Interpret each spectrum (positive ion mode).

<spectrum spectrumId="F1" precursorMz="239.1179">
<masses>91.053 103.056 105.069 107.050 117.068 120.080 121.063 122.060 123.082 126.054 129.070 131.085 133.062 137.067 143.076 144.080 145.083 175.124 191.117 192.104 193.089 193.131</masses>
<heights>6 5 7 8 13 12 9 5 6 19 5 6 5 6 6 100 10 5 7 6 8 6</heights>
<label>"C7H7+" "" "C8H9+" "" "" "C8H10N+" "C8H9O+" "C7H8NO+" "" "" "C10H9+" "C10H11+" "" "" "" "C10H10N+ (C5H5NO lost)" "" "" "" "" "" ""</label>
</spectrum>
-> Tentative composition C15H15N2O+. Retention time: 2.8 min.

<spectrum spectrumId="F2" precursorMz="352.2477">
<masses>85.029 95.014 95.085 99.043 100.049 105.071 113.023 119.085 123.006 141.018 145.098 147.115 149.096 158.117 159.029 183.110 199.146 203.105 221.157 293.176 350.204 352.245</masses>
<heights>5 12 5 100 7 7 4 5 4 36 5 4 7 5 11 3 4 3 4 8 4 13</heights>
<label>"C4H5O2+" "" "C7H11+" "C5H7O2+" "" "" "" "C9H11+" "" "C6H5O4+" "" "" "C10H13O+" "C8H16NO2+" "" "" "" "" "" "C17H25O4+ (C3H9N lost)" "" "precursor"</label>
</spectrum>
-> Tentative composition C20H34NO4+. Retention time: 4.9 min.

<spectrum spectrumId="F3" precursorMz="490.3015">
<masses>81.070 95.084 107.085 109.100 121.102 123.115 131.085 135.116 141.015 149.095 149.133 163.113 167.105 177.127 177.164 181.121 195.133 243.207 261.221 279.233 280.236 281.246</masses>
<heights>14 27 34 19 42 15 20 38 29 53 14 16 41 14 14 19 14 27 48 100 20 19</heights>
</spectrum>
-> Tentative composition C24H44NO9+. A better scan would help confirm this. Retention time: 5.3 min.

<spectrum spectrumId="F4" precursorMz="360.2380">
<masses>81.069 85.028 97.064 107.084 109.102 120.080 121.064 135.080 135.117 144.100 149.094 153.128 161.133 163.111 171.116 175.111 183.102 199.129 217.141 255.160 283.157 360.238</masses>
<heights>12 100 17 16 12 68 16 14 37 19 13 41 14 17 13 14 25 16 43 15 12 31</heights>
<label>"C6H9+" "C4H5O2+" "C6H9O+" "C8H11+" "" "C8H10N+" "C8H9O+" "C9H11O+" "C10H15+" "" "" "C10H17O+" "" "C11H15O+" "C13H15+" "C12H15O+" "" "" "C11H21O4+" "C17H21NO+•" "" "precursor"</label>
</spectrum>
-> Probably CAR 11:1;O2, C18H33NO6, as [M+H]+. A better scan would help confirm this. Retention time: 3.8 min.

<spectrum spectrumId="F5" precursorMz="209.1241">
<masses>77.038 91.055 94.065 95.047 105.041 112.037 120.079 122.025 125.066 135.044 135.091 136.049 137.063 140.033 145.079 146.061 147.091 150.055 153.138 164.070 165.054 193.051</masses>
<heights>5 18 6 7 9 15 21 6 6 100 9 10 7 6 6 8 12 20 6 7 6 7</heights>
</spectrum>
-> Fragments with one fitting formula: 153.138 C9H17N2+. No confident formula. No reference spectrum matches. Retention time: 2.5 min.

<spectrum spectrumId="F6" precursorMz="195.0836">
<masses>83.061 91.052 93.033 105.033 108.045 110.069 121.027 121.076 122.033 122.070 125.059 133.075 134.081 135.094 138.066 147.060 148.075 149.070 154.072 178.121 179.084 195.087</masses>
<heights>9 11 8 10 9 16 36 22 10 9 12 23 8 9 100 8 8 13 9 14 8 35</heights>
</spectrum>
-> No confident formula. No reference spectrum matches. Retention time: 1.2 min.

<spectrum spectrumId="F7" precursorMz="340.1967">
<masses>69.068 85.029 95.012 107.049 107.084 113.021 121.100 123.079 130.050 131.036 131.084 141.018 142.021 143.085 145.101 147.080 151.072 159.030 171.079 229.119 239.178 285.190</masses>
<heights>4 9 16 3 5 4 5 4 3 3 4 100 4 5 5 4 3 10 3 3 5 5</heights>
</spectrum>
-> Fragments with one fitting formula: 121.100 C9H13+, 95.012 C5H3O2+, 85.029 C4H5O2+. No confident formula. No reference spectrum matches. Retention time: 3.6 min.

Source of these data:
Species: Homo sapiens
MS platform: maXis
Study design: Human urine from 10 individuals was aliquoted in biological triplicates and stored under five different conditions. The study compares how storage method affects the urine metabolome.
Treatment: storage in freezer for 3 months
Material: urine
Data set: Urine Storage Study 5.16.22
